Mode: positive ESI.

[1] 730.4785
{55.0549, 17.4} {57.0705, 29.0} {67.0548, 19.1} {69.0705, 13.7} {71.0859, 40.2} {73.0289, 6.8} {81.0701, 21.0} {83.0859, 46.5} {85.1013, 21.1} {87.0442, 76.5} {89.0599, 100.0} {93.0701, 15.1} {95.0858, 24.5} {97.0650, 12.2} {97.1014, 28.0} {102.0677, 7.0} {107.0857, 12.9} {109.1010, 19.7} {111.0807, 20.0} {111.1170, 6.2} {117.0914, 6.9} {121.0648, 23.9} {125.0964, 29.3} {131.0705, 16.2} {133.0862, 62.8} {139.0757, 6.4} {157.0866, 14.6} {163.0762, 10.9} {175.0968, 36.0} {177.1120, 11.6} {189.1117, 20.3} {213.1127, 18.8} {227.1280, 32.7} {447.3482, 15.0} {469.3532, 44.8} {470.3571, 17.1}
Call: By mass alone: 157.0866 C8H13O3+, 133.0862 C6H13O3+, 131.0705 C6H11O3+, 125.0964 C8H13O+, 117.0914 C6H13O2+, 111.1170 C8H15+, 111.0807 C7H11O+, 109.1010 C8H13+, 107.0857 C8H11+, 97.1014 C7H13+, 97.0650 C6H9O+, 95.0858 C7H11+, 93.0701 C7H9+, 89.0599 C4H9O2+, 87.0442 C4H7O2+, 85.1013 C6H13+, 83.0859 C6H11+, 81.0701 C6H9+, 73.0289 C3H5O2+, 71.0859 C5H11+, 69.0705 C5H9+, 67.0548 C5H7+, 57.0705 C4H9+, 55.0549 C4H7+. Observed at 4.2 min.

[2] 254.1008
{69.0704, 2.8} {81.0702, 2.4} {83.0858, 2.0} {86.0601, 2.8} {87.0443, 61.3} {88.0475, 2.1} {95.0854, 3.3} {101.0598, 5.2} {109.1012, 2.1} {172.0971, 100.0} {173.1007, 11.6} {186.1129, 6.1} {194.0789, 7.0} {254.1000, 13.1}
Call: Tentatively 2-[acetyl(2-acetyloxyethyl)amino]ethyl acetate, CC(=O)OCCN(CCOC(C)=O)C(C)=O (C10H17NO5, [M+Na]+). Observed at 5.1 min.
Assigned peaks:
  m/z 254.1000 C10H17NNaO5+ precursor
  m/z 194.0789 C8H13NNaO3+ loss of C2H4O2
  m/z 186.1129 C9H16NO3+ loss of CHNaO2
  m/z 172.0971 C8H14NO3+ loss of C2H3NaO2
  m/z 101.0598 C5H9O2+
  m/z 87.0443 C4H7O2+
Structure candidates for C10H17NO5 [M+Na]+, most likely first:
  2-[acetyl(2-acetyloxyethyl)amino]ethyl acetate, CC(=O)OCCN(CCOC(C)=O)C(C)=O (65%)
  something else (35%)

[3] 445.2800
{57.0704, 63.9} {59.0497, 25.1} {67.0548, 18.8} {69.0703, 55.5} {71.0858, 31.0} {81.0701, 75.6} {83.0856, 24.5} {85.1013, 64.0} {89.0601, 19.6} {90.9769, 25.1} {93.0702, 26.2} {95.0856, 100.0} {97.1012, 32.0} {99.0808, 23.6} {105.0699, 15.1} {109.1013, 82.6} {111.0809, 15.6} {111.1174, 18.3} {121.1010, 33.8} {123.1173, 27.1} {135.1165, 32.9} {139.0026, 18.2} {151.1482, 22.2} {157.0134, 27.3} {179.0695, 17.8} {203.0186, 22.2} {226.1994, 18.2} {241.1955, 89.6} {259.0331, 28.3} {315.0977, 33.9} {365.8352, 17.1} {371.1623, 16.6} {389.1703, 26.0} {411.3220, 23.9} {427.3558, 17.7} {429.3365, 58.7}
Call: Best ion formula, uncertain: C23H41O8+. Observed at 5.1 min.
Assigned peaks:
  m/z 241.1955 C18H25+
  m/z 203.0186 C7H7O7+
  m/z 157.0134 C6H5O5+
  m/z 151.1482 C11H19+
  m/z 135.1165 C10H15+
  m/z 123.1173 C9H15+
  m/z 121.1010 C9H13+
  m/z 111.1174 C8H15+
  m/z 111.0809 C7H11O+
  m/z 109.1013 C8H13+
  m/z 105.0699 C8H9+
  m/z 99.0808 C6H11O+
  m/z 97.1012 C7H13+
  m/z 95.0856 C7H11+
  m/z 93.0702 C7H9+
  m/z 89.0601 C4H9O2+
  m/z 85.1013 C6H13+
  m/z 83.0856 C6H11+
  m/z 81.0701 C6H9+
  m/z 71.0858 C5H11+
  m/z 69.0703 C5H9+
  m/z 67.0548 C5H7+
  m/z 59.0497 C3H7O+
  m/z 57.0704 C4H9+

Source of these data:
Species: Homo sapiens
Instrument: Q Exactive
Material: arm skin swab
Method: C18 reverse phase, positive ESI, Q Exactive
Time: day 0
Extract: ethanol-water (9:1)
